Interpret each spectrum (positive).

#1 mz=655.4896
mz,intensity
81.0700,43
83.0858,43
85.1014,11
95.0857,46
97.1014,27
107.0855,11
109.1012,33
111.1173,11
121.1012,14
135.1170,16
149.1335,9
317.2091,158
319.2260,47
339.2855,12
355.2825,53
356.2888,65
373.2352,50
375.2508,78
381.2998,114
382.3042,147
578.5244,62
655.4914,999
Ion formula probably C39H68NaO6+. Retention 21.1 min.
Annotated peaks: m/z 81.0700 C6H9+ | m/z 83.0858 C6H11+ | m/z 85.1014 C6H13+ | m/z 95.0857 C7H11+ | m/z 97.1014 C7H13+ | m/z 107.0855 C8H11+ | m/z 109.1012 C8H13+ | m/z 111.1173 C8H15+ | m/z 121.1012 C9H13+ | m/z 135.1170 C10H15+ | m/z 149.1335 C11H17+ | m/z 317.2091 C18H30NaO3+ | m/z 339.2855 C19H40NaO3+ | m/z 355.2825 C19H40NaO4+ | m/z 373.2352 C21H34NaO4+ | m/z 375.2508 C21H36NaO4+ | m/z 381.2998 C23H41O4+ | m/z 655.4914 C39H68NaO6+ precursor

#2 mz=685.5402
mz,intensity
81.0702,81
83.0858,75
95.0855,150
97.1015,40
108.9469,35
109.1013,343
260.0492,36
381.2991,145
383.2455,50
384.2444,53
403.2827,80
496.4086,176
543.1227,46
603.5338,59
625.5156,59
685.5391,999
Ion formula probably C41H74NaO6+. Retention 21.1 min.
Annotated peaks: m/z 81.0702 C6H9+ | m/z 83.0858 C6H11+ | m/z 95.0855 C7H11+ | m/z 97.1015 C7H13+ | m/z 109.1013 C8H13+ | m/z 625.5156 C39H70NaO4+ | m/z 685.5391 C41H74NaO6+ precursor

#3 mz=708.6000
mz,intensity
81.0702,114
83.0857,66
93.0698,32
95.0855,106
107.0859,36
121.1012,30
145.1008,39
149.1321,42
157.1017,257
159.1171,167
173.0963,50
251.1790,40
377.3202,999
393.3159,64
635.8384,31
Tentative formulas, best first: C39H82NO9+ 0.60. Assuming C39H82NO9+: main product ions: 377.3202 C28H41+, 173.0963 C12H13O+, 159.1171 C12H15+, 157.1017 C12H13+, 149.1321 C11H17+, 95.0855 C7H11+, 83.0857 C6H11+, 81.0702 C6H9+. Retention 21.1 min.

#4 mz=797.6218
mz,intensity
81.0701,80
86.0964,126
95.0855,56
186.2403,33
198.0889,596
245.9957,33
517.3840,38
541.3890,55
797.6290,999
By mass alone: 95.0855 C7H11+, 86.0964 C5H12N+, 81.0701 C6H9+. Commonly read as 86.0964 (leucine or isoleucine immonium), though other structures fit. Retention 21.1 min.

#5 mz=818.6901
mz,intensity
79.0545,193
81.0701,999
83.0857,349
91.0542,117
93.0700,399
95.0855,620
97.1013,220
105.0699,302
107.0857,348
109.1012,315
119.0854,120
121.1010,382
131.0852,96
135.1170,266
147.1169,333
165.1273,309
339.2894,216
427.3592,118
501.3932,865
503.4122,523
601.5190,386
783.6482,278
By mass alone: 147.1169 C11H15+, 135.1170 C10H15+, 131.0852 C10H11+, 121.1010 C9H13+, 119.0854 C9H11+, 109.1012 C8H13+, 107.0857 C8H11+, 105.0699 C8H9+, 97.1013 C7H13+, 95.0855 C7H11+, 93.0700 C7H9+, 91.0542 C7H7+, 83.0857 C6H11+, 81.0701 C6H9+, 79.0545 C6H7+. Retention 21.2 min.

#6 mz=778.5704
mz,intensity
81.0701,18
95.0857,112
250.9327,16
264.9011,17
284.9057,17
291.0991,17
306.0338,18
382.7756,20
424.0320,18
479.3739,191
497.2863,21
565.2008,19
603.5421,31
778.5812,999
By mass alone: 95.0857 C7H11+, 81.0701 C6H9+. Retention 21.3 min.

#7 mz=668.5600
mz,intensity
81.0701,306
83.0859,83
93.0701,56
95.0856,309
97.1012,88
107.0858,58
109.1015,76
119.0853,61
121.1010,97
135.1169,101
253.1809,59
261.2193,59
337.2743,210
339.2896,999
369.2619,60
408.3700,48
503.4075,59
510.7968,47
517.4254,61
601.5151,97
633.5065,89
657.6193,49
By mass alone: 135.1169 C10H15+, 121.1010 C9H13+, 119.0853 C9H11+, 109.1015 C8H13+, 107.0858 C8H11+, 97.1012 C7H13+, 95.0856 C7H11+, 93.0701 C7H9+, 83.0859 C6H11+, 81.0701 C6H9+. Retention 21.3 min.

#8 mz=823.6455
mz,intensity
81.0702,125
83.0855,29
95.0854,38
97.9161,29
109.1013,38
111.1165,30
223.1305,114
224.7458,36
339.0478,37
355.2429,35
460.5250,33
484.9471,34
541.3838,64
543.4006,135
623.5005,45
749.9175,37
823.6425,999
By mass alone: 111.1165 C8H15+, 109.1013 C8H13+, 95.0854 C7H11+, 83.0855 C6H11+, 81.0702 C6H9+. Retention 21.4 min.

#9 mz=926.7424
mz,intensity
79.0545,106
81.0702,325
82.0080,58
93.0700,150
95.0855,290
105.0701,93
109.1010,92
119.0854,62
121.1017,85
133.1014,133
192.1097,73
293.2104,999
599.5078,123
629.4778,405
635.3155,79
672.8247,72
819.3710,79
Ion formula probably C55H101NNaO8+. Another ion of the same compound would help confirm this. Retention 21.6 min.
Annotated peaks: m/z 79.0545 C6H7+ | m/z 81.0702 C6H9+ | m/z 93.0700 C7H9+ | m/z 95.0855 C7H11+ | m/z 105.0701 C8H9+ | m/z 109.1010 C8H13+ | m/z 119.0854 C9H11+ | m/z 121.1017 C9H13+ | m/z 133.1014 C10H13+ | m/z 293.2104 C18H29O3+

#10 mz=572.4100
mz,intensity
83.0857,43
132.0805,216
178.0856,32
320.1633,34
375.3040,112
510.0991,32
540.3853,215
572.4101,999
Neutral losses: CH4O to 540.3853. Tentative formulas, best first: C38H54NO3+ 0.74. Assuming C38H54NO3+: peaks explained: 540.3853 C37H50NO2+, 375.3040 C28H39+, 320.1633 C21H22NO2+, 178.0856 C10H12NO2+, 132.0805 C9H10N+, 83.0857 C6H11+. Retention 21.6 min.

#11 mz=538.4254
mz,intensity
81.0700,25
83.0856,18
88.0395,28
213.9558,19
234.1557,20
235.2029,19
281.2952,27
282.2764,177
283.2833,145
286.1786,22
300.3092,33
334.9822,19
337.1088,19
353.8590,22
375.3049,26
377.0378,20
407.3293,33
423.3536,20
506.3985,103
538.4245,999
Neutral losses: CH4O to 506.3985. By mass alone: 88.0395 C3H6NO2+, 83.0856 C6H11+, 81.0700 C6H9+. Retention 21.7 min.

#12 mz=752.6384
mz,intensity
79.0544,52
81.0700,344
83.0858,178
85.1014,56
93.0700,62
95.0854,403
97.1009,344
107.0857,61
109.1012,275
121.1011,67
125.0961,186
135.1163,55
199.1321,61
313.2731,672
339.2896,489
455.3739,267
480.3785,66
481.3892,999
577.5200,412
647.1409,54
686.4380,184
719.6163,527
Tentative formulas, best first: C45H86NO7+ 0.53. Top candidate: [M+H]+ of C45H85NO7. Assuming C45H86NO7+: peaks explained: 577.5200 C37H69O4+, 481.3892 C29H53O5+, 455.3739 C27H51O5+, 339.2896 C21H39O3+, 313.2731 C19H37O3+, 199.1321 C11H19O3+, 135.1163 C10H15+, 125.0961 C8H13O+, 121.1011 C9H13+, 109.1012 C8H13+, 107.0857 C8H11+, 97.1009 C7H13+, 95.0854 C7H11+, 93.0700 C7H9+, 85.1014 C6H13+, 83.0858 C6H11+, 81.0700 C6H9+, 79.0544 C6H7+. Retention 22.1 min.

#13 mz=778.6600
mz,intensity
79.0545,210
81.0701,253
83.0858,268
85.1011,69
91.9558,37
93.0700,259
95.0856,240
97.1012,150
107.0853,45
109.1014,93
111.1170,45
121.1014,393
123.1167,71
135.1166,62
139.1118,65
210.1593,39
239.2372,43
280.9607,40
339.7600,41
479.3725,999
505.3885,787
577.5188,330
Ion formula probably C47H88NO7+. Retention 22.2 min.
Annotated peaks: m/z 79.0545 C6H7+ | m/z 81.0701 C6H9+ | m/z 83.0858 C6H11+ | m/z 85.1011 C6H13+ | m/z 93.0700 C7H9+ | m/z 95.0856 C7H11+ | m/z 97.1012 C7H13+ | m/z 107.0853 C8H11+ | m/z 109.1014 C8H13+ | m/z 111.1170 C8H15+ | m/z 121.1014 C9H13+ | m/z 123.1167 C9H15+ | m/z 135.1166 C10H15+ | m/z 139.1118 C9H15O+ | m/z 239.2372 C16H31O+ | m/z 479.3725 C29H51O5+ | m/z 505.3885 C31H53O5+ | m/z 577.5188 C37H69O4+

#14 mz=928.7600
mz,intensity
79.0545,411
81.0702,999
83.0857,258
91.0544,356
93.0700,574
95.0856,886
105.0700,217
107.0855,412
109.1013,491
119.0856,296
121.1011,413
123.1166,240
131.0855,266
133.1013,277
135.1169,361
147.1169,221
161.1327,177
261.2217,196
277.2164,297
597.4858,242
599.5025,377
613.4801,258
Ion formula probably C57H102NO8+. Retention 22.5 min.
Annotated peaks: m/z 79.0545 C6H7+ | m/z 81.0702 C6H9+ | m/z 83.0857 C6H11+ | m/z 91.0544 C7H7+ | m/z 93.0700 C7H9+ | m/z 95.0856 C7H11+ | m/z 105.0700 C8H9+ | m/z 107.0855 C8H11+ | m/z 109.1013 C8H13+ | m/z 119.0856 C9H11+ | m/z 121.1011 C9H13+ | m/z 123.1166 C9H15+ | m/z 131.0855 C10H11+ | m/z 133.1013 C10H13+ | m/z 135.1169 C10H15+ | m/z 147.1169 C11H15+ | m/z 161.1327 C12H17+ | m/z 261.2217 C18H29O+ | m/z 277.2164 C18H29O2+ | m/z 597.4858 C39H65O4+ | m/z 599.5025 C39H67O4+ | m/z 613.4801 C39H65O5+

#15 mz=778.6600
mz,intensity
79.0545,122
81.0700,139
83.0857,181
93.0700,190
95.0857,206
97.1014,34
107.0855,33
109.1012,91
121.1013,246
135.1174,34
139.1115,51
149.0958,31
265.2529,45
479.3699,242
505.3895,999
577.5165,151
Ion formula probably C47H88NO7+. Retention 22.6 min.
Annotated peaks: m/z 79.0545 C6H7+ | m/z 81.0700 C6H9+ | m/z 83.0857 C6H11+ | m/z 93.0700 C7H9+ | m/z 95.0857 C7H11+ | m/z 109.1012 C8H13+ | m/z 121.1013 C9H13+ | m/z 139.1115 C9H15O+ | m/z 265.2529 C18H33O+ | m/z 505.3895 C31H53O5+ | m/z 577.5165 C37H69O4+

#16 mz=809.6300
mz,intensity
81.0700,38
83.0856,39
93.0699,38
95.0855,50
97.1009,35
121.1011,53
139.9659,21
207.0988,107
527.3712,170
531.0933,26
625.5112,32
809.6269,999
C49H86NaO7+; most likely C49H86O7 as [M+Na]+. No structure assigned. Another ion of the same compound would help confirm this. Retention 22.6 min.
Annotated peaks: m/z 81.0700 C6H9+ | m/z 83.0856 C6H11+ | m/z 93.0699 C7H9+ | m/z 95.0855 C7H11+ | m/z 97.1009 C7H13+ | m/z 121.1011 C9H13+ | m/z 207.0988 C10H16NaO3+ | m/z 809.6269 C49H86NaO7+ precursor

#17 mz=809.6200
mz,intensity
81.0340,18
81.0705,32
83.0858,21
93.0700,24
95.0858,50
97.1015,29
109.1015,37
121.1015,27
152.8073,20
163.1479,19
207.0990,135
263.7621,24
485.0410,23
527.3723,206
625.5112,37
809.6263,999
By mass alone: 163.1479 C12H19+, 121.1015 C9H13+, 109.1015 C8H13+, 97.1015 C7H13+, 95.0858 C7H11+, 93.0700 C7H9+, 83.0858 C6H11+, 81.0705 C6H9+, 81.0340 C5H5O+. Retention 22.6 min.

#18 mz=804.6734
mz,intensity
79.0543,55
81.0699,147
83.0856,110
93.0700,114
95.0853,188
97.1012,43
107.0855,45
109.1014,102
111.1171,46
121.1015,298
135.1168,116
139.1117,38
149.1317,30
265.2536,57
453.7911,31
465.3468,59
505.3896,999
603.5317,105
C49H90NO7+; most likely C49H86O7 as [M+NH4]+. No structure assigned. Likely class: Glycerolipids. Retention 22.6 min.
Annotated peaks: m/z 79.0543 C6H7+ | m/z 81.0699 C6H9+ | m/z 83.0856 C6H11+ | m/z 93.0700 C7H9+ | m/z 95.0853 C7H11+ | m/z 97.1012 C7H13+ | m/z 107.0855 C8H11+ | m/z 109.1014 C8H13+ | m/z 111.1171 C8H15+ | m/z 121.1015 C9H13+ | m/z 135.1168 C10H15+ | m/z 265.2536 C18H33O+ | m/z 505.3896 C31H53O5+

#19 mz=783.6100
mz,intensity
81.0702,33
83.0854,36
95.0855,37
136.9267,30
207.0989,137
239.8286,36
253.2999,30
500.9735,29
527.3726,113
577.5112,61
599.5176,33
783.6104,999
Ion formula probably C47H84NaO7+. Retention 22.6 min.
Annotated peaks: m/z 81.0702 C6H9+ | m/z 83.0854 C6H11+ | m/z 95.0855 C7H11+ | m/z 207.0989 C10H16NaO3+ | m/z 527.3726 C31H52NaO5+ | m/z 783.6104 C47H84NaO7+ precursor

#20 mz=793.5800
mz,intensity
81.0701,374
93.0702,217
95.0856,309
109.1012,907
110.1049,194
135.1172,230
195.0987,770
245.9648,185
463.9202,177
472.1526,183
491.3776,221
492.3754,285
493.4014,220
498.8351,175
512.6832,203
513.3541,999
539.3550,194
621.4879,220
By mass alone: 135.1172 C10H15+, 109.1012 C8H13+, 95.0856 C7H11+, 93.0702 C7H9+, 81.0701 C6H9+. Retention 22.8 min.

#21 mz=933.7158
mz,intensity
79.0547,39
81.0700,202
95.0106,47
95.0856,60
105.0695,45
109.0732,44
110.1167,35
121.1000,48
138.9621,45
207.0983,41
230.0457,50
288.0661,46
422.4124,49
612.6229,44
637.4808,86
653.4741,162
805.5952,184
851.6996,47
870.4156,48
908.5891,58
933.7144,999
Ion formula probably C57H98NaO8+. Retention 22.8 min.
Annotated peaks: m/z 79.0547 C6H7+ | m/z 81.0700 C6H9+ | m/z 95.0106 C3H4NaO2+ | m/z 95.0856 C7H11+ | m/z 105.0695 C8H9+ | m/z 207.0983 C10H16NaO3+ | m/z 612.6229 C43H80O+• | m/z 653.4741 C39H66NaO6+ | m/z 805.5952 C49H82NaO7+ | m/z 933.7144 C57H98NaO8+ precursor

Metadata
Sample origin: Fusarium culmorum
Instrument: Q-Exactive
Preparation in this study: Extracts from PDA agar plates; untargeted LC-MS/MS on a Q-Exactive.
Run details: medium: PDA agar; treatment: monoculture
Project: Fusarium - Serratia Interaction
